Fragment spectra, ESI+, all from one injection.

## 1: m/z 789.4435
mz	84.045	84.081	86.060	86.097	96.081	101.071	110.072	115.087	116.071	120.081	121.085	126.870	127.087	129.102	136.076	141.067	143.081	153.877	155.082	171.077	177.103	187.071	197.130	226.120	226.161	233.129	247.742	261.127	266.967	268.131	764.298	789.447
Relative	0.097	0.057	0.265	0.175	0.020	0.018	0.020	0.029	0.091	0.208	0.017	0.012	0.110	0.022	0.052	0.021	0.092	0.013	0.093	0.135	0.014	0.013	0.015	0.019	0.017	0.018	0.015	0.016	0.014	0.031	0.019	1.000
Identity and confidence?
Fragments with one fitting formula: 171.077 C7H11N2O3+, 127.087 C6H11N2O+, 120.081 C8H10N+, 86.097 C5H12N+, 86.060 C4H8NO+. Often a marker: 120.081 (phenylalanine immonium), 86.097 (leucine or isoleucine immonium); isomers are possible. RT 5.1 min.

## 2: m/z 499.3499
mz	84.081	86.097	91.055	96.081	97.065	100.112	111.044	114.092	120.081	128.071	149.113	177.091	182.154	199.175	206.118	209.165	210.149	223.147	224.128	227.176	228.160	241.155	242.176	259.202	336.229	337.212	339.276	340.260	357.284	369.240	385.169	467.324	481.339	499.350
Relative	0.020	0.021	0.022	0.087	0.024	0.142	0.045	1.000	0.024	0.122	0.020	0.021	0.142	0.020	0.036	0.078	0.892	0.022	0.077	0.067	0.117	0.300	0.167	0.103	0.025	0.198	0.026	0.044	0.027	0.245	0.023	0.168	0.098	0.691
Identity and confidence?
Fragments with one fitting formula: 128.071 C6H10NO2+, 114.092 C6H12NO+, 100.112 C6H14N+, 96.081 C6H10N+. RT 5.1 min.

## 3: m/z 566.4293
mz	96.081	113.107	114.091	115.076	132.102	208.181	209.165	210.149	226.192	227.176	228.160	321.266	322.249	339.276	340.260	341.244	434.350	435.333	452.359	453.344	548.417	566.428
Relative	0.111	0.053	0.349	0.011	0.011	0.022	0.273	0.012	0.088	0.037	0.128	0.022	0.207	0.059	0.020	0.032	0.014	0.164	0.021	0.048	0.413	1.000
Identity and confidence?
Fragments with one fitting formula: 114.091 C6H12NO+, 113.107 C6H13N2+, 96.081 C6H10N+. RT 4.8 min.

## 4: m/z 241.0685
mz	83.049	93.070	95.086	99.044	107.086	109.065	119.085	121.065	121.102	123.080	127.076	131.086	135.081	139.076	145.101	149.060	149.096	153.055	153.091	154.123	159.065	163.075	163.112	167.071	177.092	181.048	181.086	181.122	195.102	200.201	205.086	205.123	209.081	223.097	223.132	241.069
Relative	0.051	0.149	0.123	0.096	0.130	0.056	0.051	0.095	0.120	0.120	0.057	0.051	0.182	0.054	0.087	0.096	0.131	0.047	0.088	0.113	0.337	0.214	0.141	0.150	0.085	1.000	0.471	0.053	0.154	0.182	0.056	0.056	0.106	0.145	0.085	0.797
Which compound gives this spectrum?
Fragments with one fitting formula: 159.065 C7H11O4+, 139.076 C8H11O2+, 127.076 C7H11O2+, 109.065 C7H9O+, 99.044 C5H7O2+. RT 5.0 min.

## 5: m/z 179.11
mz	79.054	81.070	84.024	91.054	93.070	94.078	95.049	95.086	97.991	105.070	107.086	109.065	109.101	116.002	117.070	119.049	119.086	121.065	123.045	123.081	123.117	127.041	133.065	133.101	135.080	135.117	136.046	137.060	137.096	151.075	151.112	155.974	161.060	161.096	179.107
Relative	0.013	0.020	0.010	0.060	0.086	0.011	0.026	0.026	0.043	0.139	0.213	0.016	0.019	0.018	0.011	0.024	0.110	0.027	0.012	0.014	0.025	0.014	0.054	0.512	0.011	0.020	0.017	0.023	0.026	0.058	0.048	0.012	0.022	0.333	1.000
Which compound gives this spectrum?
Not annotated. RT 4.9 min.

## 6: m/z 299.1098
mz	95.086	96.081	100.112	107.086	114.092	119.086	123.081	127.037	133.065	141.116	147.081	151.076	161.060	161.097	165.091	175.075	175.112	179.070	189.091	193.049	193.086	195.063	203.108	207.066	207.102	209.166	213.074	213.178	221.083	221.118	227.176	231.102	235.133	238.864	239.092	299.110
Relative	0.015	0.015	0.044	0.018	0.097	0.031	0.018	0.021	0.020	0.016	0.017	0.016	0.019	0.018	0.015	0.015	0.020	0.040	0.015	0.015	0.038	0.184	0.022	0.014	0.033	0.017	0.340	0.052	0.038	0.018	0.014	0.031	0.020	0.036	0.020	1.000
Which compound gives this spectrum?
Fragments with one fitting formula: 123.081 C8H11O+, 119.086 C9H11+, 114.092 C6H12NO+, 107.086 C8H11+. RT 5.0 min.

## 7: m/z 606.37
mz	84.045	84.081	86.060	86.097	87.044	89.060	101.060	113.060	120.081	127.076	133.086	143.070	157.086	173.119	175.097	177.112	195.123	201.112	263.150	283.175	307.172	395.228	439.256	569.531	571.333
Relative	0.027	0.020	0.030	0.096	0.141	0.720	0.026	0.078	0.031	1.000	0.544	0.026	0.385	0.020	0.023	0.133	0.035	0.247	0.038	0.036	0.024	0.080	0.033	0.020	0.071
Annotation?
Fragments with one fitting formula: 157.086 C8H13O3+, 133.086 C6H13O3+, 127.076 C7H11O2+, 89.060 C4H9O2+, 87.044 C4H7O2+. Often a marker: 133.086 (polyethylene glycol unit), 89.060 (polyethylene glycol unit); isomers are possible. RT 5.2 min.

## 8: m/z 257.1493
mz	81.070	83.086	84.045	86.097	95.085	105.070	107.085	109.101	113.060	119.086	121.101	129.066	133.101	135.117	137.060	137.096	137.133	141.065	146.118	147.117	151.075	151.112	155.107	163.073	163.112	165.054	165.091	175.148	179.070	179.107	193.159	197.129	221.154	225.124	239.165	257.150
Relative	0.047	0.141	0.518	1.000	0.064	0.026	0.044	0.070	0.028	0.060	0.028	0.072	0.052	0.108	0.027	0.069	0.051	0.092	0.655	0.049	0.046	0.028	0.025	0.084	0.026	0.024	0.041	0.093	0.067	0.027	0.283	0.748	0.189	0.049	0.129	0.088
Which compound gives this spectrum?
Fragments with one fitting formula: 146.118 C7H16NO2+, 135.117 C10H15+, 86.097 C5H12N+, 84.045 C4H6NO+, 83.086 C6H11+. Often a marker: 86.097 (leucine or isoleucine immonium), 84.045 (glutamate or glutamine fragment); isomers are possible. RT 4.8 min.

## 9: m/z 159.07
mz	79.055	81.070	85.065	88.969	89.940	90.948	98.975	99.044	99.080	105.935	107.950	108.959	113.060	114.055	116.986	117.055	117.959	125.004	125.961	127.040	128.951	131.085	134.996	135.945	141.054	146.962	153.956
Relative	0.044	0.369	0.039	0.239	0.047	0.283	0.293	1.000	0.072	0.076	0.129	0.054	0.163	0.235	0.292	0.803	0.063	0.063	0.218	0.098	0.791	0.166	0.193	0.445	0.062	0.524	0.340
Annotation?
Likely inorganic or metal-containing ion. A better scan would help confirm this. Estimated probability 0.78. RT 4.9 min.

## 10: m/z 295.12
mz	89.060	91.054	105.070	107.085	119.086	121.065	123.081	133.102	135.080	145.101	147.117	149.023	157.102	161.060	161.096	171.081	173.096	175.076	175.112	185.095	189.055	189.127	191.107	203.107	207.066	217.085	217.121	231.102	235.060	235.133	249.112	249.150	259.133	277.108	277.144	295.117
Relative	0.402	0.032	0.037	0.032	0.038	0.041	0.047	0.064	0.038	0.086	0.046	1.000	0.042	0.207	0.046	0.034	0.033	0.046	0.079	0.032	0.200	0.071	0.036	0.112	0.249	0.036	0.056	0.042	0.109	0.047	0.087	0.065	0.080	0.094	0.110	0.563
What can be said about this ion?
Fragments with one fitting formula: 145.101 C11H13+, 133.102 C10H13+, 89.060 C4H9O2+. Often a marker: 89.060 (polyethylene glycol unit); isomers are possible. RT 5.1 min.

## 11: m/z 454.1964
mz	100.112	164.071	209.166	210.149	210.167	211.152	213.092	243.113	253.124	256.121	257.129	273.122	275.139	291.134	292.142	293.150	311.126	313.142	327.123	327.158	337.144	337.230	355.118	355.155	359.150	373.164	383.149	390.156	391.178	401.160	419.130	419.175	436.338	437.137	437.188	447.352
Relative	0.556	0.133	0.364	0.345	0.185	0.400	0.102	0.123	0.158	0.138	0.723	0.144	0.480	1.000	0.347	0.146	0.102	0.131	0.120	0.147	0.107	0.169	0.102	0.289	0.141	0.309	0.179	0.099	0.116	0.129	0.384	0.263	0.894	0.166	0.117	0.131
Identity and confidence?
Fragments with one fitting formula: 100.112 C6H14N+. RT 5.1 min.

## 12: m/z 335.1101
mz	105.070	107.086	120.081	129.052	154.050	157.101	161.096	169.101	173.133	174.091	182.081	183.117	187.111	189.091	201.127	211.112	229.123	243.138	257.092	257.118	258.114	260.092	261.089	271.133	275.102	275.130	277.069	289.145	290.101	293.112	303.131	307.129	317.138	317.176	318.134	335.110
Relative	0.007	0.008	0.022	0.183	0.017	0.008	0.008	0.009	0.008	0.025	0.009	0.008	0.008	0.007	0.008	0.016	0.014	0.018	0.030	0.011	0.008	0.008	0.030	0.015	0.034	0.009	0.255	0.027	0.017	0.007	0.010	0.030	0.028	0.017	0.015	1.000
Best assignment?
Fragments with one fitting formula: 154.050 C7H8NO3+, 120.081 C8H10N+. RT 5.2 min.

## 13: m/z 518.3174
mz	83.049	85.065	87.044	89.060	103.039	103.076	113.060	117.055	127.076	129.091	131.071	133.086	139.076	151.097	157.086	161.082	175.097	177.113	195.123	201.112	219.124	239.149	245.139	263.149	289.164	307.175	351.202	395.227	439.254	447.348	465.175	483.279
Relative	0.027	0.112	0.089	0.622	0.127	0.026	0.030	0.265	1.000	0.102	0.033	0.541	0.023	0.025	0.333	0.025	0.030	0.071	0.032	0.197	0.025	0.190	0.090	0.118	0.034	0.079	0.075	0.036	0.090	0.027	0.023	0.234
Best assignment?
Fragments with one fitting formula: 157.086 C8H13O3+, 133.086 C6H13O3+, 127.076 C7H11O2+, 117.055 C5H9O3+, 89.060 C4H9O2+. Often a marker: 133.086 (polyethylene glycol unit), 89.060 (polyethylene glycol unit); isomers are possible. RT 4.9 min.

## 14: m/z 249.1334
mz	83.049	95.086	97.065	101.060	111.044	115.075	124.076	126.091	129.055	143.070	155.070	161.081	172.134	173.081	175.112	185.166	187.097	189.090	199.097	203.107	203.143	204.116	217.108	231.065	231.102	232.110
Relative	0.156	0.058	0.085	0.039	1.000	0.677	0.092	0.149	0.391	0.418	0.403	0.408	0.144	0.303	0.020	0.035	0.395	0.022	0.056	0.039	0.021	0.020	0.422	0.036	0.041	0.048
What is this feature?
Fragments with one fitting formula: 173.081 C8H13O4+, 161.081 C7H13O4+, 143.070 C7H11O3+, 129.055 C6H9O3+, 115.075 C6H11O2+. RT 4.8 min.

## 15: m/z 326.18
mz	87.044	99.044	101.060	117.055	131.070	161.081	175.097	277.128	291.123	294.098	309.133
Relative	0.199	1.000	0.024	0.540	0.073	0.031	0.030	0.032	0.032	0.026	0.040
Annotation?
Fragments with one fitting formula: 131.070 C6H11O3+, 117.055 C5H9O3+, 99.044 C5H7O2+, 87.044 C4H7O2+. RT 4.9 min.

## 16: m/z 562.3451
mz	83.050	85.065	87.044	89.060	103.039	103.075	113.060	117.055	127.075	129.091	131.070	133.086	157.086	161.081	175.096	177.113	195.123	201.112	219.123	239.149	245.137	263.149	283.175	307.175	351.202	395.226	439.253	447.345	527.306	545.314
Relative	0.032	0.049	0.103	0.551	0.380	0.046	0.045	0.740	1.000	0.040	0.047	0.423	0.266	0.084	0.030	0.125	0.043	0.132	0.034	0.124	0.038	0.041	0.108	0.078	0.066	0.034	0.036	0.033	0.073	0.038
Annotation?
Fragments with one fitting formula: 133.086 C6H13O3+, 127.075 C7H11O2+, 117.055 C5H9O3+, 103.039 C4H7O3+, 89.060 C4H9O2+. Often a marker: 133.086 (polyethylene glycol unit), 89.060 (polyethylene glycol unit); isomers are possible. RT 5.0 min.

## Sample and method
Source given for the study: environmental samples
MS platform: Q Exactive
Preparation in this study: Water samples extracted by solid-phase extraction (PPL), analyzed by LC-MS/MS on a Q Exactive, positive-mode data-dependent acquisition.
Extract: solid-phase extraction (PPL)
Setting: coral reef, Moorea
Material: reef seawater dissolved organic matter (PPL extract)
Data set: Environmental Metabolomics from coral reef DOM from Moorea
